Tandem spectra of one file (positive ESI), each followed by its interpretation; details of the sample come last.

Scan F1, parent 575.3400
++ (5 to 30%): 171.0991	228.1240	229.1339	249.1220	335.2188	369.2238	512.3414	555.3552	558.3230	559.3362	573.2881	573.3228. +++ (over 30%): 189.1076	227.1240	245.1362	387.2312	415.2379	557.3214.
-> Ion formula probably C29H51O11+. Another ion of the same compound would help confirm this. Some main peaks are unassigned, so the spectrum may be mixed. It comes off at 5.2 min.

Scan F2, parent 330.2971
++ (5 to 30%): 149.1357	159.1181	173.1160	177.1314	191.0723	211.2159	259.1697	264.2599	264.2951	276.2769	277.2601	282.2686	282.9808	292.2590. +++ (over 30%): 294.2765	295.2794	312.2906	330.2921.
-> The ion is C19H40NO3+. This scan alone may not settle the call. It comes off at 5.2 min.

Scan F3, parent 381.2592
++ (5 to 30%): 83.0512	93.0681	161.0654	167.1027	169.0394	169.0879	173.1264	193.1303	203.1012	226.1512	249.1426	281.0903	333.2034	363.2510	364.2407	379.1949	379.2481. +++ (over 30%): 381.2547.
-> Losses from the precursor: H2O to 363.2510. No confident formula. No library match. It comes off at 5.2 min.

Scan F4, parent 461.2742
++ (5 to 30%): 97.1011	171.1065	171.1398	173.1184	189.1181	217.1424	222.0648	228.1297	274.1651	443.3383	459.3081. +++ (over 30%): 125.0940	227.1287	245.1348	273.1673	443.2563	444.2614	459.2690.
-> The ion is C23H41O9+. This scan alone may not settle the call. Some main peaks are unassigned, so the spectrum may be mixed. It comes off at 5.2 min.

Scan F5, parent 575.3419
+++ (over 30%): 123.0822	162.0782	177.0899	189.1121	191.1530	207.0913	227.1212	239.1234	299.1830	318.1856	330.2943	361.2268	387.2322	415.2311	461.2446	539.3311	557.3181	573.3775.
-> The ion is C29H51O11+. This scan alone may not settle the call. Some main peaks are unassigned, so the spectrum may be mixed. It comes off at 5.2 min.

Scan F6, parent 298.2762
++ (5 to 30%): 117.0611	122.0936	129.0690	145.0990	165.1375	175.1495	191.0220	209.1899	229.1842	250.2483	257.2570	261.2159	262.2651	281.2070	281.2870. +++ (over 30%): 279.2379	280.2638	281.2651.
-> The ion is C18H36NO2+. This scan alone may not settle the call. Some main peaks are unassigned, so the spectrum may be mixed. It comes off at 5.2 min.

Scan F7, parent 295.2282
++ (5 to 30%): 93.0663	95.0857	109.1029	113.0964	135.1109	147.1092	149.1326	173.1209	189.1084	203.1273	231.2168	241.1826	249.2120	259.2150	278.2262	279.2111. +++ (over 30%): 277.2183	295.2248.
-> The ion is C18H31O3+. This scan alone may not settle the call. It comes off at 5.3 min.

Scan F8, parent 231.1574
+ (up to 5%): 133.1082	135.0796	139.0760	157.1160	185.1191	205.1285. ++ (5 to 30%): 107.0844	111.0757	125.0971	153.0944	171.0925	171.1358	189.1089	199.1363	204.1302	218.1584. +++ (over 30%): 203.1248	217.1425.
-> Ion formula probably C12H23O4+. This scan alone may not settle the call. Some main peaks are unassigned, so the spectrum may be mixed. It comes off at 5.3 min.

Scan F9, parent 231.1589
+ (up to 5%): 97.1015	107.0821	109.1007	139.0787	143.1071	157.1190	172.1407	185.1187	189.1078	199.1300	205.1407	218.1469. ++ (5 to 30%): 125.0960 [C8H13O+]	153.0898 [C9H13O2+ (loss of C3H10O2)]	204.1301	231.1557. +++ (over 30%): 203.1271 [C10H19O4+ (loss of C2H4)]	217.1427 [C11H21O4+ (loss of CH2)].
-> Tentatively 9-O-ethyl 1-O-methyl nonanedioate, CCOC(=O)CCCCCCCC(=O)OC (C12H22O4, [M+H]+). It comes off at 5.3 min.
Structure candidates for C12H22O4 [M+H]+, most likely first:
9-O-ethyl 1-O-methyl nonanedioate, CCOC(=O)CCCCCCCC(=O)OC: 0.63
none of these: 0.37

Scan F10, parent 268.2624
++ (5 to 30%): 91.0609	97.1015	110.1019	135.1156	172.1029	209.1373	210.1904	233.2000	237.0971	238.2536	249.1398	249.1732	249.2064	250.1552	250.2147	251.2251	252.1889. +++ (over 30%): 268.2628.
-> Ion formula probably C17H34NO+. It comes off at 5.3 min.

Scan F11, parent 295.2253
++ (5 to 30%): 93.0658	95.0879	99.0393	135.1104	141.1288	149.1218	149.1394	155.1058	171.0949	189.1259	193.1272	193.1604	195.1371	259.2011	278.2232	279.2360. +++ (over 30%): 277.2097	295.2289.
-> Ion formula probably C18H31O3+. Some main peaks are unassigned, so the spectrum may be mixed. It comes off at 5.3 min.

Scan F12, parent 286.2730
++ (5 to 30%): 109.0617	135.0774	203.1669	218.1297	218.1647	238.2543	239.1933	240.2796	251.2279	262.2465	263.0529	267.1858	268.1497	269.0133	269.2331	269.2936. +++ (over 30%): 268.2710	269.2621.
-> Ion formula probably C17H36NO2+. Some main peaks are unassigned, so the spectrum may be mixed. It comes off at 5.3 min.

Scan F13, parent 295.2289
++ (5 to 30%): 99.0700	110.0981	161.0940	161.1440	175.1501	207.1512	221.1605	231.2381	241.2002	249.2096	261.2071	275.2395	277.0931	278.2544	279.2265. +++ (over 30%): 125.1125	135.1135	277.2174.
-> The ion is C18H31O3+. This scan alone may not settle the call. Some main peaks are unassigned, so the spectrum may be mixed. It comes off at 5.4 min.

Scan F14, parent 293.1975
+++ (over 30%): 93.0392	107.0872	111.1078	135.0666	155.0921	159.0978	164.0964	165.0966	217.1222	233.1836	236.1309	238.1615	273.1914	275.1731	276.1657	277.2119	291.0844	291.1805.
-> Losses from the precursor: HF to 273.1914. No confident formula. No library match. It comes off at 5.5 min.

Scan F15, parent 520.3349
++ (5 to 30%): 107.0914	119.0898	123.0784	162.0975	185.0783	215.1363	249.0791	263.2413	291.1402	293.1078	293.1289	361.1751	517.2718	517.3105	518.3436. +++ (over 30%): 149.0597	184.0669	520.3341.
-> The ion is C26H51NO7P+. This scan alone may not settle the call. It comes off at 5.6 min.

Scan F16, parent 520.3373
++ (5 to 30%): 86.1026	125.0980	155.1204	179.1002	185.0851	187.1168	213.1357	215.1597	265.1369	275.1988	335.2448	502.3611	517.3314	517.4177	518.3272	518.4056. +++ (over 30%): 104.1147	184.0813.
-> The ion is C26H51NO7P+. This scan alone may not settle the call. It comes off at 5.7 min.

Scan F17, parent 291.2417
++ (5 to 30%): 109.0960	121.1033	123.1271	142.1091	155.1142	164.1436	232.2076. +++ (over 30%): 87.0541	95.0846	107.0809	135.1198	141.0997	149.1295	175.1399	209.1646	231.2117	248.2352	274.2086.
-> Losses from the precursor: HNCO to 248.2352. Small ions: 164.1436 C11H18N+, 87.0541 C3H7N2O+. No confident formula. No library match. It comes off at 5.7 min.

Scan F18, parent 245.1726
+ (up to 5%): 93.0716	111.0658	155.1063	172.1500	208.1703. ++ (5 to 30%): 97.0983	107.0863 [C8H11+]	108.0890	109.1110	125.0969 [C8H13O+]	135.0737	153.0964	171.1406	199.1319 [C11H19O3+ (loss of C2H6O)]	201.1228	213.1500	218.1452. +++ (over 30%): 217.1426 [C11H21O4+ (loss of C2H4)].
-> C13H25O4+; most likely C13H24O4 as [M+H]+. No structure assigned. Class: Fatty Acyls. This scan alone may not settle the call. It comes off at 5.7 min.
Structure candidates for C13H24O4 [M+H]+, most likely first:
Diethyl azelate, CCOC(=O)CCCCCCCC(=O)OCC: 0.11
diethyl 2-hexylpropanedioate, CCCCCCC(C(=O)OCC)C(=O)OCC: 0.05
none of these: 0.84

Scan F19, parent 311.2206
++ (5 to 30%): 85.0920	85.1033	115.0728	125.0981	127.1514	143.1056 [C8H15O2+]	153.1365	159.1003 [C8H15O3+]	165.1539	193.1148	211.1350	251.2377	279.2397	294.1800	294.2131	294.2521	295.2416. +++ (over 30%): 293.2126 [C18H29O3+ (loss of H2O)].
-> C18H31O4+; most likely C18H30O4 as [M+H]+. No structure assigned. It comes off at 5.7 min.

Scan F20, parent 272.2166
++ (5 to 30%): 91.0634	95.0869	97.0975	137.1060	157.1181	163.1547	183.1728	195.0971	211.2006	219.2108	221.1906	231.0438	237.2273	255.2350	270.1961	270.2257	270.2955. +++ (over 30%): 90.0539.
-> Small ions: 163.1547 C6H19N4O+. No confident formula. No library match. It comes off at 5.7 min.

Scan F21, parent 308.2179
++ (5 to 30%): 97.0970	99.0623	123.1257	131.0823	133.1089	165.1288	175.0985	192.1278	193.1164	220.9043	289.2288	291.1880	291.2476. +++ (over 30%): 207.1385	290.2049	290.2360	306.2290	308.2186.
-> The ion is C16H31NNaO3+. Another ion of the same compound would help confirm this. It comes off at 5.7 min.

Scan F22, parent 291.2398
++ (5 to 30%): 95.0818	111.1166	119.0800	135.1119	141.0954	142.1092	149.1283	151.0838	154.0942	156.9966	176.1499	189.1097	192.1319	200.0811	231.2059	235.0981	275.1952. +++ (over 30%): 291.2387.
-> Small ions: 135.1119 C5H15N2O2+, 119.0800 C4H11N2O2+, 111.1166 C8H15+. No confident formula. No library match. It comes off at 5.7 min.

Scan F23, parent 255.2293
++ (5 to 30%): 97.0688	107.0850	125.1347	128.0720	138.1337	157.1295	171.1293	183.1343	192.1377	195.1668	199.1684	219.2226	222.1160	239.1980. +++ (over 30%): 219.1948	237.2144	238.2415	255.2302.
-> The ion is C16H31O2+. This scan alone may not settle the call. Some main peaks are unassigned, so the spectrum may be mixed. It comes off at 5.7 min.

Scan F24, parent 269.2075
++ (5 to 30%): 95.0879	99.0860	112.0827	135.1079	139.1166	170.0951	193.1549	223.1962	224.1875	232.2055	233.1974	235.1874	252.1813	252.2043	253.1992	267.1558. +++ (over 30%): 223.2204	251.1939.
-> Losses from the precursor: NH3 to 252.1813, CH3NO to 224.1875. No confident formula. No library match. It comes off at 5.8 min.

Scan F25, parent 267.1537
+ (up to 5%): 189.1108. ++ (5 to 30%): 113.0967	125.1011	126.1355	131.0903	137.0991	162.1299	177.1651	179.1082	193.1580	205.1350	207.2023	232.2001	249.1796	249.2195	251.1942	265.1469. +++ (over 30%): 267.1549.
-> Ion formula probably C13H24NaO4+. This scan alone may not settle the call. It comes off at 5.8 min.

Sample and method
Source: Homo sapiens
MS platform: maXis
Preparation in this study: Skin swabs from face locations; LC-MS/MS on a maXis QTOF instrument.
Material: facial skin swab
Treatment: Colgate facial cleanser
Time: day 1, 4 hours after first use
Dataset: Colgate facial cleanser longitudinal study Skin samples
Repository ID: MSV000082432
